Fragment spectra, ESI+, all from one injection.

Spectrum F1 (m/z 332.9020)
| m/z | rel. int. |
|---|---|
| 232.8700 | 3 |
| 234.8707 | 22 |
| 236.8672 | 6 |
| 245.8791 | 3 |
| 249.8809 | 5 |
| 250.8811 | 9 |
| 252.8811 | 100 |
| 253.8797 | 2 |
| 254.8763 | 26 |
Reads as inorganic or metal-containing ion. Estimated probability 0.80. RT = 697 s

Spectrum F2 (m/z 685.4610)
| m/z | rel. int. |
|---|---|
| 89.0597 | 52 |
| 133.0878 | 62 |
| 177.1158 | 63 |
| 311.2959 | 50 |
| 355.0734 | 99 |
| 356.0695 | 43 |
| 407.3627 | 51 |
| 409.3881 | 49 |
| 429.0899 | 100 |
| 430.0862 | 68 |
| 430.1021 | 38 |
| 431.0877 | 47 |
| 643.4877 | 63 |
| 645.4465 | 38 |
Reads as siloxane background ion. A better scan would help confirm this. Estimated probability 0.92. RT = 653 s

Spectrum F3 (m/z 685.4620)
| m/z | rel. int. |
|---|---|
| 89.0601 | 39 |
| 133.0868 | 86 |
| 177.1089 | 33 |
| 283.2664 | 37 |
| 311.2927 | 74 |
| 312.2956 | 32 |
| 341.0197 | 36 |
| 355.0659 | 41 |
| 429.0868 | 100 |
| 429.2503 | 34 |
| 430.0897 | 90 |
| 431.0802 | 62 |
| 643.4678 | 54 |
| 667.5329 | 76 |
Reads as siloxane background ion. A better scan would help confirm this. Estimated probability 0.93. RT = 654 s

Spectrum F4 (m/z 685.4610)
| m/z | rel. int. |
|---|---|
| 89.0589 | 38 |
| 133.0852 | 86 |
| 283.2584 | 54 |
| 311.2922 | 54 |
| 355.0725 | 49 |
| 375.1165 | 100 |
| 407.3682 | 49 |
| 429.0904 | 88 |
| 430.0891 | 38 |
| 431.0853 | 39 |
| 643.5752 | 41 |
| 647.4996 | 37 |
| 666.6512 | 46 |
Reads as siloxane background ion. A better scan would help confirm this. Estimated probability 0.93. RT = 647 s

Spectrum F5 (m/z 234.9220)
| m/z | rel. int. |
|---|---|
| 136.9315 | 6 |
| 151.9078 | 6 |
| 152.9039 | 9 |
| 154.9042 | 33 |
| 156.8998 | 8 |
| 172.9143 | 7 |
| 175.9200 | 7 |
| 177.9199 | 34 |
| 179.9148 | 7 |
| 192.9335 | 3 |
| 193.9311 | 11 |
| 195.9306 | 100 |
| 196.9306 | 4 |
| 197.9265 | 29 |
Reads as inorganic or metal-containing ion. Estimated probability 0.80. RT = 697 s

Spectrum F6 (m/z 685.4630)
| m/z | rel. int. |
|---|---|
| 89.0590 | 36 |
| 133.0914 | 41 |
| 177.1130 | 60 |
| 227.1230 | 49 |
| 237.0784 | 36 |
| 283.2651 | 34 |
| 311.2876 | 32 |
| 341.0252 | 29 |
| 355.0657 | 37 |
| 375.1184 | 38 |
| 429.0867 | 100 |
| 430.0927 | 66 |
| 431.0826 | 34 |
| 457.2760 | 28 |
Reads as siloxane background ion. A better scan would help confirm this. Estimated probability 0.93. RT = 656 s

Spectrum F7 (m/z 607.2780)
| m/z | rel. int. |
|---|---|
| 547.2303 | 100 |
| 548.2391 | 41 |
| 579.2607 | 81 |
Reads as siloxane background ion. A better scan would help confirm this. Estimated probability 0.93. RT = 541 s

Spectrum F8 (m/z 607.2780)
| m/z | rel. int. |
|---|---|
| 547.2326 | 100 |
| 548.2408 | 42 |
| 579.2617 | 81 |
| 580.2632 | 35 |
Reads as siloxane background ion. A better scan would help confirm this. Estimated probability 0.93. RT = 542 s

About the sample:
Source: Camellia sinensis
Sample: material: green tea
Study: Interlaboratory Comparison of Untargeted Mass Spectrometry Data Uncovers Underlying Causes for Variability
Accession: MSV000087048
